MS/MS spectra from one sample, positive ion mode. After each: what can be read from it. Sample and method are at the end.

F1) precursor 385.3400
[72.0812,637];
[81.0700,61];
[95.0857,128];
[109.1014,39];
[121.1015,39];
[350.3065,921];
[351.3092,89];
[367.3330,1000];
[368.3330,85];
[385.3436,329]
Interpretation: Low-mass fragments fit 95.0857 C7H11+, 81.0700 C6H9+, 72.0812 C4H10N+. Formula: undetermined. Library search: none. Observed at 289 s.

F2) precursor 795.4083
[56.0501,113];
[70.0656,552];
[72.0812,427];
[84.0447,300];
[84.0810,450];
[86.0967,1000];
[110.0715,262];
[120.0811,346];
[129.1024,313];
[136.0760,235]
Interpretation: Low-mass fragments fit 136.0760 C8H10NO+, 129.1024 C6H13N2O+, 120.0811 C8H10N+, 110.0715 C5H8N3+, 86.0967 C5H12N+, 84.0810 C5H10N+, 84.0447 C4H6NO+, 72.0812 C4H10N+, 70.0656 C4H8N+, 56.0501 C3H6N+. Commonly read as 136.0760 (tyrosine immonium), 120.0811 (phenylalanine immonium), 110.0715 (histidine immonium), though other structures fit. Formula: undetermined. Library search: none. Observed at 260 s.

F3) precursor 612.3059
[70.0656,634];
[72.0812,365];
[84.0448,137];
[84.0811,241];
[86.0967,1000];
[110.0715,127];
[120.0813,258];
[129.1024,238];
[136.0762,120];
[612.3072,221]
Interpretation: Low-mass fragments fit 136.0762 C8H10NO+, 129.1024 C6H13N2O+, 120.0813 C8H10N+, 110.0715 C5H8N3+, 86.0967 C5H12N+, 84.0811 C5H10N+, 84.0448 C4H6NO+, 72.0812 C4H10N+, 70.0656 C4H8N+. Commonly read as 120.0813 (phenylalanine immonium), 86.0967 (leucine or isoleucine immonium), 84.0811 (lysine or pipecolate immonium), though other structures fit. Formula: undetermined. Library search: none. Observed at 230 s.

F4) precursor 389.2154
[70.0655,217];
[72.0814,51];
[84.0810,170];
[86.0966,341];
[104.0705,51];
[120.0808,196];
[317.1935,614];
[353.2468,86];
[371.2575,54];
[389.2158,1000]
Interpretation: Low-mass fragments fit 120.0808 C8H10N+, 104.0705 C4H10NO2+, 86.0966 C5H12N+, 84.0810 C5H10N+, 72.0814 C4H10N+, 70.0655 C4H8N+. Commonly read as 120.0808 (phenylalanine immonium), 86.0966 (leucine or isoleucine immonium), 84.0810 (lysine or pipecolate immonium), though other structures fit. Formula: undetermined. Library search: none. Observed at 216 s.

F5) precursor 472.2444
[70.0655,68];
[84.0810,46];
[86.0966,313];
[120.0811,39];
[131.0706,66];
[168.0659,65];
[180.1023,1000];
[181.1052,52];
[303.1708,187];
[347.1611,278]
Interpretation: Ion formula probably C25H34N3O6+. This ion alone may not settle the call. Observed at 228 s.
Annotated peaks: 70.0655 C4H8N+; 84.0810 C5H10N+; 86.0966 C5H12N+; 131.0706 C6H11O3+; 168.0659 C8H10NO3+; 180.1023 C10H14NO2+; 303.1708 C17H23N2O3+ (C8H11NO3 lost); 347.1611 C18H23N2O5+ (C7H11NO lost)

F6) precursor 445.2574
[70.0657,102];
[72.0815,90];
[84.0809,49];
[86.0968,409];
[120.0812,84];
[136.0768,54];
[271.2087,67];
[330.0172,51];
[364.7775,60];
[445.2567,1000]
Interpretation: Low-mass fragments fit 120.0812 C8H10N+, 86.0968 C5H12N+, 84.0809 C5H10N+, 72.0815 C4H10N+, 70.0657 C4H8N+. Commonly read as 120.0812 (phenylalanine immonium), 86.0968 (leucine or isoleucine immonium), 70.0657 (proline immonium), though other structures fit. Formula: undetermined. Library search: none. Observed at 241 s.

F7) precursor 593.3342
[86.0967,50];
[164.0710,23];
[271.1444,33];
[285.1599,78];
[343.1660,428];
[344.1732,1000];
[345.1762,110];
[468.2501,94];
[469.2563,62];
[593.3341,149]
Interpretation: Likely formula C33H44N4O6 ([M+H]+, ion C33H45N4O6+). Class: Tetrapyrroles and derivatives. Observed at 227 s.
Annotated peaks: 86.0967 C5H12N+; 285.1599 C17H21N2O2+; 343.1660 C19H23N2O4+; 344.1732 C19H24N2O4+•; 468.2501 C26H34N3O5+ (C7H11NO lost); 593.3341 C33H45N4O6+ precursor
Ranked candidates for C33H44N4O6 [M+H]+: CCC1=C(C)C(Cc2[nH]c(C=C3N=C(CC4NC(=O)C(C)C4CC)C(C)=C3CCC(=O)O)c(CCC(=O)O)c2C)NC1=O (in silico): 16%; not listed: 84%

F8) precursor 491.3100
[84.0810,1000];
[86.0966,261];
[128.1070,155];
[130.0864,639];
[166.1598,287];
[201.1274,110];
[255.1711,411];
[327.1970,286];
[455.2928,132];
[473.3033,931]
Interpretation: Ion formula probably C27H43N2O6+. Observed at 276 s.
Annotated peaks: 84.0810 C5H10N+; 86.0966 C5H12N+; 128.1070 C7H14NO+; 130.0864 C6H12NO2+; 166.1598 C11H20N+; 201.1274 C14H17O+; 255.1711 C13H23N2O3+; 327.1970 C21H27O3+ (C6H16N2O3 lost); 455.2928 C27H39N2O4+ (2 H2O lost); 473.3033 C27H41N2O5+ (H2O lost)

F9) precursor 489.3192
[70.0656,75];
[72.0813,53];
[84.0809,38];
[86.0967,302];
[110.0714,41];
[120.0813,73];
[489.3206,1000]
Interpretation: Low-mass fragments fit 120.0813 C8H10N+, 110.0714 C5H8N3+, 86.0967 C5H12N+, 84.0809 C5H10N+, 72.0813 C4H10N+, 70.0656 C4H8N+. Commonly read as 120.0813 (phenylalanine immonium), 86.0967 (leucine or isoleucine immonium), 70.0656 (proline immonium), though other structures fit. Ranked ion formulas (unconfirmed): C25H41N6O4+ (100% of fragment height). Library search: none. Observed at 246 s.

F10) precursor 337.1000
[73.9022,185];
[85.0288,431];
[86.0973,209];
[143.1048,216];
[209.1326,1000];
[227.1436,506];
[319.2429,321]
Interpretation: Low-mass fragments fit 86.0973 C5H12N+, 85.0288 C4H5O2+. Commonly read as 86.0973 (leucine or isoleucine immonium), though other structures fit. Formula: undetermined. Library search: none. Observed at 239 s.

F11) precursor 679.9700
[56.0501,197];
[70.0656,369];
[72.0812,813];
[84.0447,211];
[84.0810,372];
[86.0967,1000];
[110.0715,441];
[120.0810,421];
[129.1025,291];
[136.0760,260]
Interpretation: Low-mass fragments fit 136.0760 C8H10NO+, 129.1025 C6H13N2O+, 120.0810 C8H10N+, 110.0715 C5H8N3+, 86.0967 C5H12N+, 84.0810 C5H10N+, 84.0447 C4H6NO+, 72.0812 C4H10N+, 70.0656 C4H8N+, 56.0501 C3H6N+. Commonly read as 136.0760 (tyrosine immonium), 120.0810 (phenylalanine immonium), 110.0715 (histidine immonium), though other structures fit. Formula: undetermined. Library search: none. Observed at 277 s.

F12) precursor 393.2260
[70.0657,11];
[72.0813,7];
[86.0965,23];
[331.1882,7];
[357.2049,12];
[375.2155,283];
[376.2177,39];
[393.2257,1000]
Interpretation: [M+Na]+ of C20H34O6, probably 6-keto-PGF1a, CCCCCC(O)C=CC1C(O)CC(O)C1CC(=O)CCCCC(=O)O. Observed at 231 s.
Annotated peaks: 375.2155 C20H32NaO5+ (H2O lost); 393.2257 C20H34NaO6+ precursor
Ranked candidates for C20H34O6 [M+Na]+: 6-keto-PGF1a, CCCCCC(O)C=CC1C(O)CC(O)C1CC(=O)CCCCC(=O)O: 71%; grayanotoxin III, CC1(O)CC23CC(O)C4(O)C(CC(O)C4(C)C)C(C)(O)C2CCC1C3O: 5%; CC1(O)CC23CC1CCC2C(C)(O)C1CC(O)C(C)(C)C1(O)C(O)C3O: 4%; Kalmanol, CC1(O)CC2(O)CC(O)C3(O)C(CC(O)C3(C)C)C(C)(O)C3CCC1C32: 3%; not listed: 17%

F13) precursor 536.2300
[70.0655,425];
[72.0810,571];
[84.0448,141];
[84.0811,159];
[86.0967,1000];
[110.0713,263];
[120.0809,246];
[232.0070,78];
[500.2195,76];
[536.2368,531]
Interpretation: Low-mass fragments fit 120.0809 C8H10N+, 110.0713 C5H8N3+, 86.0967 C5H12N+, 84.0811 C5H10N+, 84.0448 C4H6NO+, 72.0810 C4H10N+, 70.0655 C4H8N+. Commonly read as 120.0809 (phenylalanine immonium), 110.0713 (histidine immonium), 86.0967 (leucine or isoleucine immonium), though other structures fit. Formula: undetermined. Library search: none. Observed at 241 s.

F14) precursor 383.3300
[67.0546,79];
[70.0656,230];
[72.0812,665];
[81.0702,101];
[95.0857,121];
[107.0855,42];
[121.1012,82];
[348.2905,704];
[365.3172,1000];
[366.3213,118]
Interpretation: Low-mass fragments fit 121.1012 C9H13+, 95.0857 C7H11+, 81.0702 C6H9+, 72.0812 C4H10N+, 70.0656 C4H8N+, 67.0546 C5H7+. Commonly read as 70.0656 (proline immonium), though other structures fit. Formula: undetermined. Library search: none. Observed at 274 s.

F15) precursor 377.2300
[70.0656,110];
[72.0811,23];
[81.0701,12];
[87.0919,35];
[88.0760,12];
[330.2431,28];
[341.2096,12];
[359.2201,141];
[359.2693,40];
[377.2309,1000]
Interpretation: Mass differences fit H2O to 359.2201. Ranked ion formulas (unconfirmed): C18H29N6O3+ (74% of fragment height); C17H33N2O7+ (66% of fragment height). The first would be C18H28N6O3 as [M+H]+. If C18H29N6O3+: assigned ions: 359.2201 C18H27N6O2+, 341.2096 C18H25N6O+, 88.0760 C4H10NO+, 87.0919 C4H11N2+, 81.0701 C6H9+, 72.0811 C4H10N+, 70.0656 C4H8N+. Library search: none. Observed at 264 s.

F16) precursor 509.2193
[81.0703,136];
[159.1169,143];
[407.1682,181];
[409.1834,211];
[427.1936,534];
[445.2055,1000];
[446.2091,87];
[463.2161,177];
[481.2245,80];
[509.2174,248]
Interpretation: Low-mass fragments fit 159.1169 C12H15+, 81.0703 C6H9+. Formula: undetermined. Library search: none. Observed at 281 s.

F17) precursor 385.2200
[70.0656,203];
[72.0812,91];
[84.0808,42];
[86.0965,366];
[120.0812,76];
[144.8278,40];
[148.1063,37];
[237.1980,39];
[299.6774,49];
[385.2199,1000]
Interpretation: Low-mass fragments fit 120.0812 C8H10N+, 86.0965 C5H12N+, 84.0808 C5H10N+, 72.0812 C4H10N+, 70.0656 C4H8N+. Commonly read as 120.0812 (phenylalanine immonium), 86.0965 (leucine or isoleucine immonium), 70.0656 (proline immonium), though other structures fit. Formula: undetermined. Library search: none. Observed at 216 s.

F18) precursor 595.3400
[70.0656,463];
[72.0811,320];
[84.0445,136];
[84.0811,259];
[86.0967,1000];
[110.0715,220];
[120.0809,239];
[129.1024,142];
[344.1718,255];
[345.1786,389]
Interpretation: Low-mass fragments fit 129.1024 C6H13N2O+, 120.0809 C8H10N+, 110.0715 C5H8N3+, 86.0967 C5H12N+, 84.0811 C5H10N+, 84.0445 C4H6NO+, 72.0811 C4H10N+, 70.0656 C4H8N+. Commonly read as 120.0809 (phenylalanine immonium), 110.0715 (histidine immonium), 86.0967 (leucine or isoleucine immonium), though other structures fit. Formula: undetermined. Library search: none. Observed at 231 s.

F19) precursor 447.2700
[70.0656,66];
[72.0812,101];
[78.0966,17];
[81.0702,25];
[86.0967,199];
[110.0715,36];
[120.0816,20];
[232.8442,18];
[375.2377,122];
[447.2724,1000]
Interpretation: Low-mass fragments fit 120.0816 C8H10N+, 110.0715 C5H8N3+, 86.0967 C5H12N+, 81.0702 C6H9+, 72.0812 C4H10N+, 70.0656 C4H8N+. Commonly read as 110.0715 (histidine immonium), 86.0967 (leucine or isoleucine immonium), 70.0656 (proline immonium), though other structures fit. Ranked ion formulas (unconfirmed): C21H39N2O8+ (80% of fragment height). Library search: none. Observed at 236 s.

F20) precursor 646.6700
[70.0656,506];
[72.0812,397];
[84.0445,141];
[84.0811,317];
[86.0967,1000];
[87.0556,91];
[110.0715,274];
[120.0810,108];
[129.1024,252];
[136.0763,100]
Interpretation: Low-mass fragments fit 136.0763 C8H10NO+, 129.1024 C6H13N2O+, 120.0810 C8H10N+, 110.0715 C5H8N3+, 87.0556 C3H7N2O+, 86.0967 C5H12N+, 84.0811 C5H10N+, 84.0445 C4H6NO+, 72.0812 C4H10N+, 70.0656 C4H8N+. Commonly read as 110.0715 (histidine immonium), 86.0967 (leucine or isoleucine immonium), 84.0811 (lysine or pipecolate immonium), though other structures fit. Formula: undetermined. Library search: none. Observed at 249 s.

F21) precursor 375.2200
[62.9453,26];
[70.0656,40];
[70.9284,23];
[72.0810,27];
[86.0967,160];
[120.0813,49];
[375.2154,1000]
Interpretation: Low-mass fragments fit 120.0813 C8H10N+, 86.0967 C5H12N+, 72.0810 C4H10N+, 70.0656 C4H8N+. Commonly read as 120.0813 (phenylalanine immonium), 86.0967 (leucine or isoleucine immonium), 70.0656 (proline immonium), though other structures fit. Ranked ion formulas (unconfirmed): C22H32ClN2O+ (76% of fragment height). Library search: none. Observed at 233 s.

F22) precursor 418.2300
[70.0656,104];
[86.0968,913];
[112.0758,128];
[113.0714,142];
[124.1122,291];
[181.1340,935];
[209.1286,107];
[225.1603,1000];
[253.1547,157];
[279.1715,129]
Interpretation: Low-mass fragments fit 124.1122 C8H14N+, 113.0714 C5H9N2O+, 112.0758 C6H10NO+, 86.0968 C5H12N+, 70.0656 C4H8N+. Commonly read as 86.0968 (leucine or isoleucine immonium), though other structures fit. Ranked ion formulas (unconfirmed): C17H32N5O7+ (87% of fragment height). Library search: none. Observed at 259 s.

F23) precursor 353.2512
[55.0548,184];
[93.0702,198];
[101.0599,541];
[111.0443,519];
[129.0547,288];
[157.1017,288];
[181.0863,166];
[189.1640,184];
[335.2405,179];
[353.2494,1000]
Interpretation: Mass differences fit H2O to 335.2405. Low-mass fragments fit 111.0443 C6H7O2+, 101.0599 C5H9O2+, 93.0702 C7H9+, 55.0548 C4H7+. Formula: undetermined. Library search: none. Observed at 236 s.

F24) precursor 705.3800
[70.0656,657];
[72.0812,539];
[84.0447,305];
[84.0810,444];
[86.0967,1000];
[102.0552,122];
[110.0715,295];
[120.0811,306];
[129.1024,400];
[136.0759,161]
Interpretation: Low-mass fragments fit 136.0759 C8H10NO+, 129.1024 C6H13N2O+, 120.0811 C8H10N+, 110.0715 C5H8N3+, 102.0552 C4H8NO2+, 86.0967 C5H12N+, 84.0810 C5H10N+, 84.0447 C4H6NO+, 72.0812 C4H10N+, 70.0656 C4H8N+. Commonly read as 136.0759 (tyrosine immonium), 120.0811 (phenylalanine immonium), 110.0715 (histidine immonium), though other structures fit. Formula: undetermined. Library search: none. Observed at 256 s.

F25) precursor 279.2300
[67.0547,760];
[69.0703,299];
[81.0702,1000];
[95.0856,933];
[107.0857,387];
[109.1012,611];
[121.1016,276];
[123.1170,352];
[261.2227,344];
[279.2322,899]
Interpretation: Low-mass fragments fit 109.1012 C8H13+, 95.0856 C7H11+, 69.0703 C5H9+, 67.0547 C5H7+. Ranked ion formulas (unconfirmed): C16H32NaO2+ (86% of fragment height). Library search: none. Observed at 260 s.

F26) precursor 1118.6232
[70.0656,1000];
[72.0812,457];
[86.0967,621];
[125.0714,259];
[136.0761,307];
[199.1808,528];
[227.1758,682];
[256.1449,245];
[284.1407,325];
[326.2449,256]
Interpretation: Likely formula C56H83N11O13 ([M+H]+, ion C56H84N11O13+). Class: Polypeptides. Observed at 229 s.
Annotated peaks: 70.0656 C4H8N+; 72.0812 C4H10N+; 86.0967 C5H12N+; 125.0714 C6H9N2O+; 136.0761 C8H10NO+; 199.1808 C11H23N2O+; 227.1758 C12H23N2O2+; 256.1449 C15H18N3O+; 284.1407 C16H18N3O2+; 326.2449 C17H32N3O3+
Ranked candidates for C56H83N11O13 [M+H]+: CC(C)CC(N)C(=O)NC(CC(C)C)C(=O)NC(C(=O)NC(C(=O)NC(Cc1ccc(O)cc1)C(=O)N1CCCC1C(=O)NC(Cc1c[nH]c2ccccc12)C(=O)NC(C(=O)NC(CCC(N)=O)C(=O)O)C(C)O)C(C)C)C(C)C (in silico): 16%; not listed: 84%

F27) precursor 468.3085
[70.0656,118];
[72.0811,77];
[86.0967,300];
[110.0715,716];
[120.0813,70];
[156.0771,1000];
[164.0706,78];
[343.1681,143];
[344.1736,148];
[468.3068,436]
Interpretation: Ion formula probably C24H42N3O6+. A better scan would help confirm this. Observed at 224 s.
Annotated peaks: 70.0656 C4H8N+; 72.0811 C4H10N+; 86.0967 C5H12N+; 110.0715 C5H8N3+; 120.0813 C8H10N+; 156.0771 C6H10N3O2+; 164.0706 C9H10NO2+; 468.3068 C24H42N3O6+ precursor

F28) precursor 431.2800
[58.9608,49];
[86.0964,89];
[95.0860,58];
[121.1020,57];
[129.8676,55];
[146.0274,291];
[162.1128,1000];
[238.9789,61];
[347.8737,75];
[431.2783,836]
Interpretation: Ion formula probably C26H39O5+. A better scan would help confirm this. Some main peaks are unassigned, so the spectrum may be mixed. Observed at 257 s.

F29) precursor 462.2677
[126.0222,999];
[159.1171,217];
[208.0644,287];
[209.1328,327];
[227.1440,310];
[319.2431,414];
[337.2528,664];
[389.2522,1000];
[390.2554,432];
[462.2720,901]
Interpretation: Ranked ion formulas (unconfirmed): C26H40NO4S+ (89% of fragment height). If C26H40NO4S+: main product ions: 389.2522 C24H37O2S+, 337.2528 C24H33O+, 319.2431 C24H31+, 227.1440 C16H19O+, 209.1328 C16H17+, 208.0644 C7H14NO4S+, 159.1171 C12H15+, 126.0222 C2H8NO3S+. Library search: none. Observed at 253 s.

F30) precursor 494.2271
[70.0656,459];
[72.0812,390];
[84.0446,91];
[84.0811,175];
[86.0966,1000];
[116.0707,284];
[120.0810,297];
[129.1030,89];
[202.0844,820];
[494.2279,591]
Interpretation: Low-mass fragments fit 129.1030 C6H13N2O+, 120.0810 C8H10N+, 116.0707 C5H10NO2+, 86.0966 C5H12N+, 84.0811 C5H10N+, 84.0446 C4H6NO+, 72.0812 C4H10N+, 70.0656 C4H8N+. Commonly read as 120.0810 (phenylalanine immonium), 84.0811 (lysine or pipecolate immonium), 70.0656 (proline immonium), though other structures fit. Ranked ion formulas (unconfirmed): C25H33N3NaO6+ (97% of fragment height). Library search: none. Observed at 228 s.

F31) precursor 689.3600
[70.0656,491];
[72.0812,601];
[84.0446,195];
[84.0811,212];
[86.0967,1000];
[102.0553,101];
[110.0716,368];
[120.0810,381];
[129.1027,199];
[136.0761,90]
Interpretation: Low-mass fragments fit 136.0761 C8H10NO+, 129.1027 C6H13N2O+, 120.0810 C8H10N+, 110.0716 C5H8N3+, 102.0553 C4H8NO2+, 86.0967 C5H12N+, 84.0811 C5H10N+, 84.0446 C4H6NO+, 72.0812 C4H10N+, 70.0656 C4H8N+. Commonly read as 120.0810 (phenylalanine immonium), 110.0716 (histidine immonium), 86.0967 (leucine or isoleucine immonium), though other structures fit. Formula: undetermined. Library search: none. Observed at 242 s.

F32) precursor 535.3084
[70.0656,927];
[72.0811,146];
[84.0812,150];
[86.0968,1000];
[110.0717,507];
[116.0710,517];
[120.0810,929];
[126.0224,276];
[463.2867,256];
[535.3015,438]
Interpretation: Low-mass fragments fit 120.0810 C8H10N+, 116.0710 C5H10NO2+, 110.0717 C5H8N3+, 86.0968 C5H12N+, 84.0812 C5H10N+, 72.0811 C4H10N+, 70.0656 C4H8N+. Commonly read as 120.0810 (phenylalanine immonium), 110.0717 (histidine immonium), 86.0968 (leucine or isoleucine immonium), though other structures fit. Formula: undetermined. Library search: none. Observed at 248 s.

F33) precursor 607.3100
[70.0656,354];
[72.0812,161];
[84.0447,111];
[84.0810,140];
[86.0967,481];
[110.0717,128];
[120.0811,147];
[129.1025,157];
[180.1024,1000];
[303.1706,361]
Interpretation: Ion formula probably C33H43N4O7+. A better scan would help confirm this. Observed at 252 s.
Annotated peaks: 70.0656 C4H8N+; 72.0812 C4H10N+; 84.0447 C4H6NO+; 84.0810 C5H10N+; 86.0967 C5H12N+; 110.0717 C5H8N3+; 120.0811 C8H10N+; 129.1025 C6H13N2O+; 180.1024 C10H14NO2+; 303.1706 C17H23N2O3+

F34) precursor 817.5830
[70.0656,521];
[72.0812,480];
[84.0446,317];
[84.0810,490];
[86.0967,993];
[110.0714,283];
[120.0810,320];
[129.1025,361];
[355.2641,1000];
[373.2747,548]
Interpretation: Low-mass fragments fit 129.1025 C6H13N2O+, 120.0810 C8H10N+, 110.0714 C5H8N3+, 86.0967 C5H12N+, 84.0810 C5H10N+, 84.0446 C4H6NO+, 72.0812 C4H10N+, 70.0656 C4H8N+. Commonly read as 120.0810 (phenylalanine immonium), 110.0714 (histidine immonium), 86.0967 (leucine or isoleucine immonium), though other structures fit. Formula: undetermined. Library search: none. Observed at 278 s.

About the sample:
Organism or sample type: Mus musculus
Acquired on: Q Exactive
Sample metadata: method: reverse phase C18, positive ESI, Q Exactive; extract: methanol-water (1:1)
Project: ABX 3D Mouse Plates 1-16
